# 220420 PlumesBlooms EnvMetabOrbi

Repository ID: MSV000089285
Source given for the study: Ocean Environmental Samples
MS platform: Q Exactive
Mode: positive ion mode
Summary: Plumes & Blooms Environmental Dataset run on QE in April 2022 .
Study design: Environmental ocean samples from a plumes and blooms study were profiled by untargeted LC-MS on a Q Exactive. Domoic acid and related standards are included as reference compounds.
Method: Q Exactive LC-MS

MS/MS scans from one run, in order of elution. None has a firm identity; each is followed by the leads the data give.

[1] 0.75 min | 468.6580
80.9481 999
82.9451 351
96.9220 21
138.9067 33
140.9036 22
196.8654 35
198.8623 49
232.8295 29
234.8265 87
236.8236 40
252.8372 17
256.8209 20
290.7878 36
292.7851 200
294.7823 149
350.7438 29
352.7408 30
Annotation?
Likely inorganic or metal-containing ion. (p = 0.80)

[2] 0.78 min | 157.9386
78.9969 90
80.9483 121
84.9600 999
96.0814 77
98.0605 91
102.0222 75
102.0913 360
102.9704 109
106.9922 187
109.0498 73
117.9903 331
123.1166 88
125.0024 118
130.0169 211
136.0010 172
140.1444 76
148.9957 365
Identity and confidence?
Not annotated.

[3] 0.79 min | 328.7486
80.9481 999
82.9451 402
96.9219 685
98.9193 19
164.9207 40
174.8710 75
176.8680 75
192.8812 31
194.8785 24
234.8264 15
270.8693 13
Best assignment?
Likely inorganic or metal-containing ion. (p = 0.80)

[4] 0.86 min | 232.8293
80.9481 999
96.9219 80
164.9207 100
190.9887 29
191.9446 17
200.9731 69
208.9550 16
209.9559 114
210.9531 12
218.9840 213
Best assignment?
Likely inorganic or metal-containing ion. (p = 0.80)

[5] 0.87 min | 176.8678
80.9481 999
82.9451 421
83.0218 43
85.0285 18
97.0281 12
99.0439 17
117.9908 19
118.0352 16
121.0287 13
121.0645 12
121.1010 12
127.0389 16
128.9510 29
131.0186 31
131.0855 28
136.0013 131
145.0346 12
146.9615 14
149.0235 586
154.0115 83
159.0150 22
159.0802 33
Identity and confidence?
Likely inorganic or metal-containing ion. (p = 0.80)

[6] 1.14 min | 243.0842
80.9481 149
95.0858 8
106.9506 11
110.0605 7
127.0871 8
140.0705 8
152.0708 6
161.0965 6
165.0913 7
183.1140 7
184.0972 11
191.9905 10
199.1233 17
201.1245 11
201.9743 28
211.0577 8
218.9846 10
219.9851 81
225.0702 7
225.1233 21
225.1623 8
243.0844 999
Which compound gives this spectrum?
Fragments with one fitting formula: 140.0705 C7H10NO2+, 127.0871 C6H11N2O+.

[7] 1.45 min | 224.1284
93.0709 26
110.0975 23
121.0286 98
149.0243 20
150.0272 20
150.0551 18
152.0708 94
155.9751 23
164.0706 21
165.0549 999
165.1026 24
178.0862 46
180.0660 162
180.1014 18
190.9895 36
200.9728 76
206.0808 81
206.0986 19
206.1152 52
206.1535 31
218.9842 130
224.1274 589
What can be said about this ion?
Tentative composition C12H18NO3+. Another ion of the same compound would help confirm this. (p = 0.78).
Annotated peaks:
  121.0286 C7H5O2+
  152.0708 C8H10NO2+ loss of C4H8O
  165.0549 C9H9O3+ loss of C3H9N
  178.0862 C10H12NO2+ loss of C2H6O
  180.0660 C9H10NO3+ loss of C3H8
  224.1274 precursor

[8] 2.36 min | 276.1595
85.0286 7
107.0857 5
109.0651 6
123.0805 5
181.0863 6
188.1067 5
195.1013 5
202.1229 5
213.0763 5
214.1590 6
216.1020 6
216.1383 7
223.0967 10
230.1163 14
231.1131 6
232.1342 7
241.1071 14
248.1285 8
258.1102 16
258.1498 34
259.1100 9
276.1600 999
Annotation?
Tentative composition C16H22NO3+. (p = 0.78).
Annotated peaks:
  85.0286 C4H5O2+
  107.0857 C8H11+
  109.0651 C7H9O+
  123.0805 C8H11O+
  181.0863 C10H13O3+ loss of C6H9N
  188.1067 C12H14NO+ loss of C4H8O2
  195.1013 C11H15O3+ loss of C5H7N
  202.1229 C13H16NO+ loss of C3H6O2
  214.1590 C15H20N+ loss of CH2O3
  216.1020 C13H14NO2+ loss of C3H8O
  216.1383 C14H18NO+ loss of C2H4O2
  232.1342 C14H18NO2+ loss of C2H4O
  248.1285 C14H18NO3+ loss of C2H4
  258.1498 C16H20NO2+ loss of H2O
  276.1600 precursor
Chance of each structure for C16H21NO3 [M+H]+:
  0.14 Annotine, CC12CC34C5CCCN3CC=CC4(O)C1CC5OC2=O
  0.86 other

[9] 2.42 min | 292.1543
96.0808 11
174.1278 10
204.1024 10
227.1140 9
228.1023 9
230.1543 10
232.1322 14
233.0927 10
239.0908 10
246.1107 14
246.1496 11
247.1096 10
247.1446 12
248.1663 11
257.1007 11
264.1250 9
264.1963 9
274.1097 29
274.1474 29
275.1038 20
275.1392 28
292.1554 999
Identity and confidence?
Composition C16H22NO4+; not identified further. This scan alone may not settle the call.

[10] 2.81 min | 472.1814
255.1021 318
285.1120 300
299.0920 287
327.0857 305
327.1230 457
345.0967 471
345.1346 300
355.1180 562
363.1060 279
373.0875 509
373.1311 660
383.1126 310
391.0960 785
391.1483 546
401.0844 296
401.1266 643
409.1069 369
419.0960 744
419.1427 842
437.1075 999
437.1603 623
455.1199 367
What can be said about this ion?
Composition C21H30NO11+; not identified further.

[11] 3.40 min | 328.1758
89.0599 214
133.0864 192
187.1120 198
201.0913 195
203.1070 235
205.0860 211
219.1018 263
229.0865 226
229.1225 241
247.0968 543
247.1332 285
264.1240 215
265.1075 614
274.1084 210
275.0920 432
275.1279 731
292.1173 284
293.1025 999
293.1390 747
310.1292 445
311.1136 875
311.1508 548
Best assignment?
Composition C16H26NO6+; not identified further. (p = 1.00).
Annotated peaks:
  89.0599 C4H9O2+
  133.0864 C6H13O3+
  187.1120 C13H15O+
  201.0913 C13H13O2+
  203.1070 C13H15O2+
  219.1018 C13H15O3+
  229.0865 C14H13O3+ loss of C2H13NO3
  229.1225 C15H17O2+ loss of CH9NO4
  247.0968 C14H15O4+ loss of C2H11NO2
  247.1332 C15H19O3+ loss of CH7NO3
  264.1240 C14H18NO4+ loss of C2H8O2
  265.1075 C14H17O5+ loss of C2H9NO
  275.1279 C16H19O4+ loss of 2 H2O + NH3
  293.1390 C16H21O5+ loss of H2O + NH3

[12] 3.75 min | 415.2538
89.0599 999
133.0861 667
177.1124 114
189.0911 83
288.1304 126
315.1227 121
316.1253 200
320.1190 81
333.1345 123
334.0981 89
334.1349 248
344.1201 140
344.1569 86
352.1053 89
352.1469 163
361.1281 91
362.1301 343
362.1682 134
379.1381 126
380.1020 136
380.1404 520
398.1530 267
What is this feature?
Likely Nonaethylene glycol, OCCOCCOCCOCCOCCOCCOCCOCCOCCO or a close isomer (C18H38O10, [M+H]+). Some main peaks are unassigned, so the spectrum may be mixed.

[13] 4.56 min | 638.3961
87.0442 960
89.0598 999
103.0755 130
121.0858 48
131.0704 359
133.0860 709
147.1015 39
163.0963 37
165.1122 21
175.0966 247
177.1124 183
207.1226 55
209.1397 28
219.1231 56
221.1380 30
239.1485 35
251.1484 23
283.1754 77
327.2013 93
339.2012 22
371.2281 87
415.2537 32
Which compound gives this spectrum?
Likely formula C27H56O15 ([M+NH4]+, ion C27H60NO15+). (p = 0.71).
Annotated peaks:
  87.0442 C4H7O2+
  89.0598 C4H9O2+
  103.0755 C5H11O2+
  121.0858 C5H13O3+
  131.0704 C6H11O3+
  133.0860 C6H13O3+
  175.0966 C8H15O4+
  177.1124 C8H17O4+
  207.1226 C9H19O5+
  219.1231 C10H19O5+
  283.1754 C12H27O7+
  327.2013 C14H31O8+
  371.2281 C16H35O9+

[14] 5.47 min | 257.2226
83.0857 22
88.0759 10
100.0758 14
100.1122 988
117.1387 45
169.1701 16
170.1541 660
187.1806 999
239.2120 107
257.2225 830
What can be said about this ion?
Likely formula C14H28N2O2 ([M+H]+, ion C14H29N2O2+). (p = 0.99).
Annotated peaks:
  100.1122 C6H14N+
  117.1387 C6H17N2+
  170.1541 C10H20NO+ loss of C4H9NO
  187.1806 C10H23N2O+ loss of C4H6O
  239.2120 C14H27N2O+ loss of H2O
  257.2225 precursor
Chance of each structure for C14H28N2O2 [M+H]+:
  0.30 N-[6-(butanoylamino)hexyl]butanamide, CCCC(=O)NCCCCCCNC(=O)CCC
  0.70 other

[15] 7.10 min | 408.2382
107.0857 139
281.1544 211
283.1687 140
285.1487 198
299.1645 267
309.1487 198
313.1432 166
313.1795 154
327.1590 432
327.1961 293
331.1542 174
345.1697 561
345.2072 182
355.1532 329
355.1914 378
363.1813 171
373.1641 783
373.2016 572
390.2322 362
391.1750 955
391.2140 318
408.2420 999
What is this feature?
Mass differences fit H2O + NH3 to 373.2016, C2H7N to 363.1813. Fragments with one fitting formula: 107.0857 C8H11+.

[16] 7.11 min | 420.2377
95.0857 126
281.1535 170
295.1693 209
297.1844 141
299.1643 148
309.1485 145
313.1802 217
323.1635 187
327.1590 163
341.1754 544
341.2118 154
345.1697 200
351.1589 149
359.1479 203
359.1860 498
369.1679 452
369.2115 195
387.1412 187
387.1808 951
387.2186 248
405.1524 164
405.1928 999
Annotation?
Tentative composition C23H34NO6+. Another ion of the same compound would help confirm this.

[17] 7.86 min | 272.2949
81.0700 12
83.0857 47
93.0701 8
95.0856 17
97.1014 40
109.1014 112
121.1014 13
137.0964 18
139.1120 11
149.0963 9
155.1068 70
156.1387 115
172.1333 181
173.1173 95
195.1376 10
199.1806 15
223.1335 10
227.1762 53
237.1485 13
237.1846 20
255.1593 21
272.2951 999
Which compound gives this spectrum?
Unassigned.

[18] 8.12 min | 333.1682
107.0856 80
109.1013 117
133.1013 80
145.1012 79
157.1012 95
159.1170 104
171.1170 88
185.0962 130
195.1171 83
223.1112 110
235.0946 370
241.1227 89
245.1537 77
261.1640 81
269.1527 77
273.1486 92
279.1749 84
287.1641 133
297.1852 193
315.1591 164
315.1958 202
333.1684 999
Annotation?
Mass differences fit CH2O2 + H2O to 269.1527. Fragments with one fitting formula: 171.1170 C13H15+, 159.1170 C12H15+, 157.1012 C12H13+, 145.1012 C11H13+, 133.1013 C10H13+, 109.1013 C8H13+, 107.0856 C8H11+.

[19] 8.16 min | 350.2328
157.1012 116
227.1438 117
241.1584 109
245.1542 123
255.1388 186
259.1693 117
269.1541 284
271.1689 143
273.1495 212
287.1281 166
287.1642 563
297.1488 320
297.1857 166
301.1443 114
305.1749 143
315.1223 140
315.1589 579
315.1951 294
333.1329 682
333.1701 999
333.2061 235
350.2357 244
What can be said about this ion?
Likely formula C20H28O4 ([M+NH4]+, ion C20H32NO4+).

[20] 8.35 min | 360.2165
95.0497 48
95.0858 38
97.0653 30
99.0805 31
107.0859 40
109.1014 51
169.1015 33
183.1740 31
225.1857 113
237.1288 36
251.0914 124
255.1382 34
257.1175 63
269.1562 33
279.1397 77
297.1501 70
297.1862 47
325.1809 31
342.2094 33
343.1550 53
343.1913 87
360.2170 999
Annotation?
Mass differences fit NH3 to 343.1913. Fragments with one fitting formula: 169.1015 C13H13+, 109.1014 C8H13+, 107.0859 C8H11+, 99.0805 C6H11O+, 97.0653 C6H9O+, 95.0858 C7H11+, 95.0497 C6H7O+.

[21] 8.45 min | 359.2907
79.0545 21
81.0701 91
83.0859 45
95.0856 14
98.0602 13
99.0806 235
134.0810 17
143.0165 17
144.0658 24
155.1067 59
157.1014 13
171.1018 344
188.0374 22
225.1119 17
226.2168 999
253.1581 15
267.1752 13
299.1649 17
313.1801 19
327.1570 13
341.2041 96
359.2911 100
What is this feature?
Likely formula C19H38N2O4 ([M+H]+, ion C19H39N2O4+). (p = 0.75).
Annotated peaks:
  81.0701 C6H9+
  83.0859 C6H11+
  99.0806 C6H11O+
  155.1067 C9H15O2+
  171.1018 C9H15O3+
  226.2168 C14H28NO+
  359.2911 precursor

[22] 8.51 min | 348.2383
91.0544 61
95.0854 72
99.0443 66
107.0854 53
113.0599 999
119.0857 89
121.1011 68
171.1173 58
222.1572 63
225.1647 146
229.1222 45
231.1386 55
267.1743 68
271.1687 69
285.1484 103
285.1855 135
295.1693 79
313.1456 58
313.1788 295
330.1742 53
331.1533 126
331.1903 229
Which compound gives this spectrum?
Tentative composition C17H34NO6+. Another ion of the same compound would help confirm this.
